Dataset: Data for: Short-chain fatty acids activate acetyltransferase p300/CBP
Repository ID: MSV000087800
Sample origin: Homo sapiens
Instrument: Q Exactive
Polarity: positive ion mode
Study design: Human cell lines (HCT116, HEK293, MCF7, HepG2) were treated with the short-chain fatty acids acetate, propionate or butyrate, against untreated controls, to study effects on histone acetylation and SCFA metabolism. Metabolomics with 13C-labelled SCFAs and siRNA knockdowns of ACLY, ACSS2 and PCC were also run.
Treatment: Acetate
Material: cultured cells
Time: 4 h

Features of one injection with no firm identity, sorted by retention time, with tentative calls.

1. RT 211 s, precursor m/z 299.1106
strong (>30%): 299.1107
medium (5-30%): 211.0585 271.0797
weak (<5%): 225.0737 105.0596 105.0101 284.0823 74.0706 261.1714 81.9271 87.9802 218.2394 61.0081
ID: [M+Na]+ of C12H20O7, probably Triethyl citrate, CCOC(=O)CC(O)(CC(=O)OCC)C(=O)OCC. Estimated probability 0.89.
Chance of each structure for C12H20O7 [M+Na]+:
- Triethyl citrate, CCOC(=O)CC(O)(CC(=O)OCC)C(=O)OCC (0.89)
- not listed (0.11)
Fragment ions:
- 211.0585 = C8H12NaO5+ (loss of C4H8O2)
- 225.0737 = C9H14NaO5+ (loss of C3H6O2)
- 271.0797 = C10H16NaO7+ (loss of C2H4)
- 299.1107 = C12H20NaO7+ precursor

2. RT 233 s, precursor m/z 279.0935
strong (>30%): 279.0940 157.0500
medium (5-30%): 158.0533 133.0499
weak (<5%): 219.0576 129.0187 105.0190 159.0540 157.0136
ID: Tentative composition C18H16OP+. Some main peaks are unassigned, so the spectrum may be mixed.

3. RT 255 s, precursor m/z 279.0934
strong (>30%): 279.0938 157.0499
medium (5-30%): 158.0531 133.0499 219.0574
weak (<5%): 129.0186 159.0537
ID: Tentative composition C18H16OP+. Some main peaks are unassigned, so the spectrum may be mixed.

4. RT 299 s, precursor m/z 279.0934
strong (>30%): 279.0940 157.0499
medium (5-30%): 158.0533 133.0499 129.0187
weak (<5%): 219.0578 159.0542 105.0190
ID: Tentative composition C18H16OP+. Some main peaks are unassigned, so the spectrum may be mixed.

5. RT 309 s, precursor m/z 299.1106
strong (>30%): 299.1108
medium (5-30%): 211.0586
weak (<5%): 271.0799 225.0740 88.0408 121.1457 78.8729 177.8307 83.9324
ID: [M+Na]+ of C12H20O7, probably Triethyl citrate, CCOC(=O)CC(O)(CC(=O)OCC)C(=O)OCC. Estimated probability 0.90.
Chance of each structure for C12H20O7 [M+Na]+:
- Triethyl citrate, CCOC(=O)CC(O)(CC(=O)OCC)C(=O)OCC (0.90)
- not listed (0.10)
Fragment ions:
- 211.0586 = C8H12NaO5+ (loss of C4H8O2)
- 225.0740 = C9H14NaO5+ (loss of C3H6O2)
- 271.0799 = C10H16NaO7+ (loss of C2H4)
- 299.1108 = C12H20NaO7+ precursor

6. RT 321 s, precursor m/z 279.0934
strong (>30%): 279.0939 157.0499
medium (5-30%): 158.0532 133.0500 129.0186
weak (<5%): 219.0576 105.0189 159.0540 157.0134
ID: Tentative composition C18H16OP+. Some main peaks are unassigned, so the spectrum may be mixed.

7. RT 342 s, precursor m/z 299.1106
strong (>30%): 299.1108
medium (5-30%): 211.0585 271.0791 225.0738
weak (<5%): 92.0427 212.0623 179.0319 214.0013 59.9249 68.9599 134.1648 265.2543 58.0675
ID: [M+Na]+ of C12H20O7, probably Triethyl citrate, CCOC(=O)CC(O)(CC(=O)OCC)C(=O)OCC. Class: Carboxylic acids and derivatives. Estimated probability 0.90.
Chance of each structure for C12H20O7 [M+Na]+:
- Triethyl citrate, CCOC(=O)CC(O)(CC(=O)OCC)C(=O)OCC (0.90)
- not listed (0.10)
Fragment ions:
- 179.0319 = C7H8NaO4+
- 211.0585 = C8H12NaO5+ (loss of C4H8O2)
- 225.0738 = C9H14NaO5+ (loss of C3H6O2)
- 271.0791 = C10H16NaO7+ (loss of C2H4)
- 299.1108 = C12H20NaO7+ precursor

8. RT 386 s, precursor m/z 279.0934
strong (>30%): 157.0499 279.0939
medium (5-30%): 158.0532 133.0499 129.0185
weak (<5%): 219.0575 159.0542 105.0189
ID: Tentative composition C18H16OP+. Some main peaks are unassigned, so the spectrum may be mixed.

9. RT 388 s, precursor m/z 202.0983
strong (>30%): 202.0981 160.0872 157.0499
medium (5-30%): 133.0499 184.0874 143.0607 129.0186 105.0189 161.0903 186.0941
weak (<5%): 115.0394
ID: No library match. No formula scored well. Neutral losses: H2O to 184.0874, C2H2O to 160.0872. Small ions: 160.0872 C9H10N3+, 143.0607 C9H7N2+.

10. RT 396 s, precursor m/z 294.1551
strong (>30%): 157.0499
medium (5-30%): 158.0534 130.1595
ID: [M+NH4]+ of C12H20O7, probably Triethyl citrate, CCOC(=O)CC(O)(CC(=O)OCC)C(=O)OCC. Class: Carboxylic acids and derivatives. Estimated probability 0.86.
Chance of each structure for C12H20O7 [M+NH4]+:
- Triethyl citrate, CCOC(=O)CC(O)(CC(=O)OCC)C(=O)OCC (0.86)
- not listed (0.14)

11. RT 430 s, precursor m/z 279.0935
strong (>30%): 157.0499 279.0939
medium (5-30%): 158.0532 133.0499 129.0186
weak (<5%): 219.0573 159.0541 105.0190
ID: Tentative composition C18H16OP+. Some main peaks are unassigned, so the spectrum may be mixed.

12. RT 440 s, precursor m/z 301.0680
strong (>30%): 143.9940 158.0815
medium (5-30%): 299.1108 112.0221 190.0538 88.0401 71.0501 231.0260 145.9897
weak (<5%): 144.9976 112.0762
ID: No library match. Formula candidates: C12H17N2O3S2+ 0.73. If right, neutral C12H16N2O3S2, [M+H]+. Assuming C12H17N2O3S2+: fragments: 231.0260 C8H11N2O2S2+, 190.0538 C7H12NO3S+, 158.0815 C7H12NO3+, 143.9940 C5H6NS2+, 112.0221 C5H6NS+, 88.0401 C3H6NO2+, 71.0501 C4H7O+.

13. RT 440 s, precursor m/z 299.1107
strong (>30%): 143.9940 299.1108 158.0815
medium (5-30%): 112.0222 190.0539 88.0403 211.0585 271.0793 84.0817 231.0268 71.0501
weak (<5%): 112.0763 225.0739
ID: Tentative composition C12H20NaO7+. Some main peaks are unassigned, so the spectrum may be mixed.

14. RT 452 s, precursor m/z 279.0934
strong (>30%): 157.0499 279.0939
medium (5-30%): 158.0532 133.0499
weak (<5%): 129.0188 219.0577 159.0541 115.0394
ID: Tentative composition C18H16OP+. Some main peaks are unassigned, so the spectrum may be mixed.

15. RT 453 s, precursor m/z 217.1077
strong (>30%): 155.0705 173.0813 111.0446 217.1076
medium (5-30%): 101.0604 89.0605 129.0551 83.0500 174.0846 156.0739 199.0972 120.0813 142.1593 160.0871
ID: Tentatively Lactone G (AA-DEG), O=C1CCCCC(=O)OCCOCCO1 (C10H16O5, [M+H]+). Estimated probability 0.62.
Chance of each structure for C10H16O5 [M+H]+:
- Lactone G (AA-DEG), O=C1CCCCC(=O)OCCOCCO1 (0.62)
- not listed (0.38)
Fragment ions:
- 83.0500 = C5H7O+
- 89.0605 = C4H9O2+
- 101.0604 = C5H9O2+
- 111.0446 = C6H7O2+
- 129.0551 = C6H9O3+ (loss of C4H8O2)
- 155.0705 = C8H11O3+ (loss of C2H6O2)
- 173.0813 = C8H13O4+ (loss of C2H4O)
- 199.0972 = C10H15O4+ (loss of H2O)
- 217.1076 = C10H17O5+ precursor

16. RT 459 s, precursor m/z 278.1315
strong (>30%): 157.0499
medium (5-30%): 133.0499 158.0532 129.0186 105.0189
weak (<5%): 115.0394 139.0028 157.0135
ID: Tentatively Triethyl citrate, CCOC(=O)CC(O)(CC(=O)OCC)C(=O)OCC (C12H20O7, [M+H]+). What was isolated is the M+1 isotope of that ion. Estimated probability 0.62.

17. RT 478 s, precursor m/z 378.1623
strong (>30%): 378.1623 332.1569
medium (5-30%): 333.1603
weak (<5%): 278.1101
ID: Tentative composition C22H21FN3O2+. Estimated probability 0.60.
Fragment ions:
- 278.1101 = C17H13FN3+
- 332.1569 = C21H19FN3+ (loss of CH2O2)
- 378.1623 = C22H21FN3O2+ precursor

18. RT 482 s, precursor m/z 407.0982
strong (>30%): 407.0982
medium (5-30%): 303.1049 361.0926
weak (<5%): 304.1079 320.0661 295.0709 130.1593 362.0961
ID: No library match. No formula scored well. Neutral losses: CH2O2 to 361.0926. Small ions: 130.1593 C8H20N+.

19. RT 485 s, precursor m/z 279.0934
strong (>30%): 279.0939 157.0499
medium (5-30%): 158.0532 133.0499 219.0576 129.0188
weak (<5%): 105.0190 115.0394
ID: Tentative composition C18H16OP+.

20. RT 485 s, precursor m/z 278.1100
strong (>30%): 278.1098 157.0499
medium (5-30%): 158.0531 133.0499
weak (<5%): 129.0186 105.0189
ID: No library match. No formula scored well.

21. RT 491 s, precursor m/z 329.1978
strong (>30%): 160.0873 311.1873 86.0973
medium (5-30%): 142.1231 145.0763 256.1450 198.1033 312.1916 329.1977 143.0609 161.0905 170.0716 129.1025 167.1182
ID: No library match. No formula scored well. Neutral losses: H2O to 311.1873. Small ions: 170.0716 C10H8N3+, 167.1182 C9H15N2O+, 160.0873 C9H10N3+, 145.0763 C9H9N2+, 143.0609 C9H7N2+, 142.1231 C8H16NO+, 129.1025 C6H13N2O+.

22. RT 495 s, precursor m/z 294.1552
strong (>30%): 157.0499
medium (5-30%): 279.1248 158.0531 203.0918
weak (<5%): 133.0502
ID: [M+NH4]+ of C12H20O7, probably Triethyl citrate, CCOC(=O)CC(O)(CC(=O)OCC)C(=O)OCC. Estimated probability 0.79.
Chance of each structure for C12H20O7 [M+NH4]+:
- Triethyl citrate, CCOC(=O)CC(O)(CC(=O)OCC)C(=O)OCC (0.79)
- not listed (0.21)
Fragment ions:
- 203.0918 = C9H15O5+ (loss of C3H9NO2)

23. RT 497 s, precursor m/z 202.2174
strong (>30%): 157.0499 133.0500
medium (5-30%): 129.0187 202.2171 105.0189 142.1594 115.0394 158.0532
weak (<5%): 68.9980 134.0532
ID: Tentative composition C12H28NO+. A better scan would help confirm this. Some main peaks are unassigned, so the spectrum may be mixed.

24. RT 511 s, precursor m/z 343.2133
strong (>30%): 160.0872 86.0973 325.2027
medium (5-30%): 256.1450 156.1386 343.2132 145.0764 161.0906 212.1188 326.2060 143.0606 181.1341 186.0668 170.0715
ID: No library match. No formula scored well. Neutral losses: H2O to 325.2027. Small ions: 170.0715 C10H8N3+, 160.0872 C9H10N3+, 156.1386 C9H18NO+, 145.0764 C9H9N2+, 143.0606 C9H7N2+.

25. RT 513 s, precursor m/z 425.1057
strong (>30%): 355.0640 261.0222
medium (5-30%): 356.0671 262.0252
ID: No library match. Formula candidates: C17H22NaO11+ 0.15.

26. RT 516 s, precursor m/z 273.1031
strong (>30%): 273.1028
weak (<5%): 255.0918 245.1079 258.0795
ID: C18H13N2O+; most likely C18H12N2O as [M+H]+. No structure assigned. Estimated probability 0.89.
Chance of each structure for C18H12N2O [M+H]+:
- 5,7-dihydroindolo[2,3-b]carbazol-6-ol, Oc1c2[nH]c3ccccc3c2cc2c1[nH]c1ccccc12 (0.24)
- 11,12-dihydroindolo[2,3-a]carbazol-5-ol, Oc1cc2c3ccccc3[nH]c2c2[nH]c3ccccc3c12 (0.22)
- O=C1C2=C3Nc4ccccc4C3C=CN2c2ccccc21 (0.14)
- 3-(quinolin-8-ylmethylidene)-1H-indol-2-one, O=C1Nc2ccccc2C1=Cc1cccc2cccnc12 (0.05)
- not listed (0.35)
Fragment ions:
- 245.1079 = C17H13N2+ (loss of CO)
- 255.0918 = C18H11N2+ (loss of H2O)
- 258.0795 = C17H10N2O+•
- 273.1028 = C18H13N2O+ precursor

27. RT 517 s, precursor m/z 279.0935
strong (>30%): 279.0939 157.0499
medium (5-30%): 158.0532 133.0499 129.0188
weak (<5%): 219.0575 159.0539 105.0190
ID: Tentative composition C18H16OP+. Some main peaks are unassigned, so the spectrum may be mixed.

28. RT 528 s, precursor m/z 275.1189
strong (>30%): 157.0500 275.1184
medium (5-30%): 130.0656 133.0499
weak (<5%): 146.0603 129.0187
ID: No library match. No formula scored well. Small ions: 130.0656 C9H8N+.

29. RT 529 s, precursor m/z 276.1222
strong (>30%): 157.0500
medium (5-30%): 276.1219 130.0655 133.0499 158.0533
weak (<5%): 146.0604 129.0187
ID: Tentative composition C13H19NNaO4+. Estimated probability 0.63.
Fragment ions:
- 130.0655 = C9H8N+
- 146.0604 = C9H8NO+
- 276.1219 = C13H19NNaO4+ precursor
